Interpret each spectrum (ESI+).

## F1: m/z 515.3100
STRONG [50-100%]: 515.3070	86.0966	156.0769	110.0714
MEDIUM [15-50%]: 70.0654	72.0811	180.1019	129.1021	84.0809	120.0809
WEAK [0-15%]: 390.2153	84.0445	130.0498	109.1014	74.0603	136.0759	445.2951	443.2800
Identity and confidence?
Low-mass fragments fit 130.0498 C5H8NO3+, 120.0809 C8H10N+, 109.1014 C8H13+, 86.0966 C5H12N+, 84.0809 C5H10N+, 84.0445 C4H6NO+, 74.0603 C3H8NO+, 72.0811 C4H10N+, 70.0654 C4H8N+. Commonly read as 120.0809 (phenylalanine immonium), 86.0966 (leucine or isoleucine immonium), 84.0809 (lysine or pipecolate immonium), though other structures fit. No formula scored well. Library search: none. Retention time: 2.7 min.

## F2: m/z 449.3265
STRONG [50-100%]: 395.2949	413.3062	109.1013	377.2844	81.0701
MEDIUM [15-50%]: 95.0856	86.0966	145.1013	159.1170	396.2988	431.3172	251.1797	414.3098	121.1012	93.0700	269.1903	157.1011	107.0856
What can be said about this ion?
Mass differences fit H2O to 431.3172, 2 H2O to 413.3062, 3 H2O to 395.2949. Low-mass fragments fit 159.1170 C12H15+, 157.1011 C12H13+, 145.1013 C11H13+, 109.1013 C8H13+, 107.0856 C8H11+, 95.0856 C7H11+, 93.0700 C7H9+, 86.0966 C5H12N+, 81.0701 C6H9+. Commonly read as 86.0966 (leucine or isoleucine immonium), though other structures fit. No formula scored well. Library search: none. Retention time: 2.9 min.

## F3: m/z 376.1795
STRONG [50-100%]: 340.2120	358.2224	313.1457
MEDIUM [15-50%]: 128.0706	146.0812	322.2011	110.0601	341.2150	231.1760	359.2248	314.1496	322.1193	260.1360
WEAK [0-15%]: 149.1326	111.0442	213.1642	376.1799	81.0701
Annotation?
Low-mass fragments fit 149.1326 C11H17+, 146.0812 C6H12NO3+, 81.0701 C6H9+. No formula scored well. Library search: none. Retention time: 3.1 min.

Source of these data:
Species: Rattus norvegicus
Acquired on: Q Exactive
This injection: material: feces
Title: ONR RatStudy
Repository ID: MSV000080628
